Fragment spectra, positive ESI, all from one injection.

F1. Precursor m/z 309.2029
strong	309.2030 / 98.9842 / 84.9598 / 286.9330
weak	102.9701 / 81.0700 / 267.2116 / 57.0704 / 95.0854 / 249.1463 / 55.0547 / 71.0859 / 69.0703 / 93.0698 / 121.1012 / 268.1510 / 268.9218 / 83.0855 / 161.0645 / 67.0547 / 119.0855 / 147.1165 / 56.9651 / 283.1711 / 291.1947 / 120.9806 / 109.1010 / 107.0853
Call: Fragments with one fitting formula: 95.0854 C7H11+, 81.0700 C6H9+, 71.0859 C5H11+, 57.0704 C4H9+, 55.0547 C4H7+. Formula: undetermined. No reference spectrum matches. RT = 5.6 min

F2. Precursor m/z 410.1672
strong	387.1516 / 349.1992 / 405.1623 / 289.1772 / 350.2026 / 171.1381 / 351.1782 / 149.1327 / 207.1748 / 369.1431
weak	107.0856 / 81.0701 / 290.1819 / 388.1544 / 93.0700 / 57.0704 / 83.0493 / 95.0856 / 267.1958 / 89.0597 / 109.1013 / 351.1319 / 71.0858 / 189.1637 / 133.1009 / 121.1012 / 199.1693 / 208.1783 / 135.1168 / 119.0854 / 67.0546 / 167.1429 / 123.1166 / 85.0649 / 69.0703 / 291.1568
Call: Fragments with one fitting formula: 171.1381 C10H19O2+, 149.1327 C11H17+, 135.1168 C10H15+, 121.1012 C9H13+, 119.0854 C9H11+, 109.1013 C8H13+, 107.0856 C8H11+, 95.0856 C7H11+, 93.0700 C7H9+, 89.0597 C4H9O2+, 83.0493 C5H7O+, 81.0701 C6H9+, 71.0858 C5H11+, 57.0704 C4H9+. Formula: undetermined. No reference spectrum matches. RT = 5.9 min

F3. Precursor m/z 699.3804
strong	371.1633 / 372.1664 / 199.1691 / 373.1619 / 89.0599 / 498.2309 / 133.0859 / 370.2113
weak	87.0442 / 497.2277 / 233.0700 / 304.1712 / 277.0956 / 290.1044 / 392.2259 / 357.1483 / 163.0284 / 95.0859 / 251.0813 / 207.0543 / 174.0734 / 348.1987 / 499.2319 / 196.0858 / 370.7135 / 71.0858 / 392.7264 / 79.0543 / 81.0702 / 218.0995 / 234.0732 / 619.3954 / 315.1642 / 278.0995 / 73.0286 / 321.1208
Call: Fragments with one fitting formula: 95.0859 C7H11+, 89.0599 C4H9O2+, 87.0442 C4H7O2+. Formula: undetermined. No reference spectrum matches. RT = 5.9 min

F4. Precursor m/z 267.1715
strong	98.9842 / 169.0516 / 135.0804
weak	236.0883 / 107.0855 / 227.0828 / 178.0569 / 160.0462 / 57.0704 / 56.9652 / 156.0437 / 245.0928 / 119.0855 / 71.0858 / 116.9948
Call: Fragments with one fitting formula: 107.0855 C8H11+. Formula candidates: C12H28O4P+ (score 0.28, explains 47%). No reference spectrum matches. RT = 5.5 min

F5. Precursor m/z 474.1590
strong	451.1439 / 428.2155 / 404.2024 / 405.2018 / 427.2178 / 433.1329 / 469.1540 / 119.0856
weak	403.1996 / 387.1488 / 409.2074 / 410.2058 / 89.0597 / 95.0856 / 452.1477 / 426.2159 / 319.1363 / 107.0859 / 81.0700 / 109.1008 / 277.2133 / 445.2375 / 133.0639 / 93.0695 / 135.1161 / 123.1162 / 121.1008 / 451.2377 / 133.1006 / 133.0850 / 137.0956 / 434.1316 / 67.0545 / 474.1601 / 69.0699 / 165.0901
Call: Fragments with one fitting formula: 135.1161 C10H15+, 123.1162 C9H15+, 121.1008 C9H13+, 119.0856 C9H11+, 109.1008 C8H13+, 107.0859 C8H11+, 95.0856 C7H11+, 93.0695 C7H9+, 89.0597 C4H9O2+, 81.0700 C6H9+. Formula: undetermined. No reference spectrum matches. RT = 6.0 min

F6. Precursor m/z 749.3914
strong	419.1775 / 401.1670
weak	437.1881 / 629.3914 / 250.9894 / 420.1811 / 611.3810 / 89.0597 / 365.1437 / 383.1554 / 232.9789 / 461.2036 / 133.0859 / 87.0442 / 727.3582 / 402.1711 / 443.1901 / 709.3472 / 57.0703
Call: Fragments with one fitting formula: 89.0597 C4H9O2+. Formula candidates: C34H62NaO16+ (score 0.13, explains 89%); C36H61O16+ (score 0.11, explains 89%). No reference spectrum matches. RT = 6.0 min

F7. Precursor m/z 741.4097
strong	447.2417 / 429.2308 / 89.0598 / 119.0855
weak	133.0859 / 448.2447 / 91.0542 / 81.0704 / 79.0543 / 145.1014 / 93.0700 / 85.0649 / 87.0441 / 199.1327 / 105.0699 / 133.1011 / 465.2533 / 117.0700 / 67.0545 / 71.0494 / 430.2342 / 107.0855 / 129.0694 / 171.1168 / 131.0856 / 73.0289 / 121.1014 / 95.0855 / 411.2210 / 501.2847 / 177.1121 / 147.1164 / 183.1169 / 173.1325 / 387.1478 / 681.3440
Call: Fragments with one fitting formula: 145.1014 C11H13+, 119.0855 C9H11+, 117.0700 C9H9+, 107.0855 C8H11+, 105.0699 C8H9+, 93.0700 C7H9+, 91.0542 C7H7+, 89.0598 C4H9O2+, 87.0441 C4H7O2+, 85.0649 C5H9O+, 81.0704 C6H9+, 79.0543 C6H7+, 71.0494 C4H7O+, 67.0545 C5H7+. Formula: undetermined. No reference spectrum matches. RT = 5.8 min

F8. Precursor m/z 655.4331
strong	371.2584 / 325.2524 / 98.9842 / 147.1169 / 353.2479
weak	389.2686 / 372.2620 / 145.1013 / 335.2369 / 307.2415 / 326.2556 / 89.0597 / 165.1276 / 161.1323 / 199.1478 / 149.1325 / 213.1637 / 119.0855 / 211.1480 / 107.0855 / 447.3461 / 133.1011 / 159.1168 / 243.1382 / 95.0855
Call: Fragments with one fitting formula: 147.1169 C11H15+, 145.1013 C11H13+. Formula: undetermined. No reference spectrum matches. RT = 5.5 min

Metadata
Organism: Homo sapiens
Instrument: Q Exactive
Study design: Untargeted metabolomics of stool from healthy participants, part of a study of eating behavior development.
Material: stool
Clinical group: healthy
Extract: ethanol-water (9:1)
Method: C18 RP-UHPLC, Q Exactive, positive mode
Dataset: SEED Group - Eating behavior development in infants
Keywords: Metabolomics
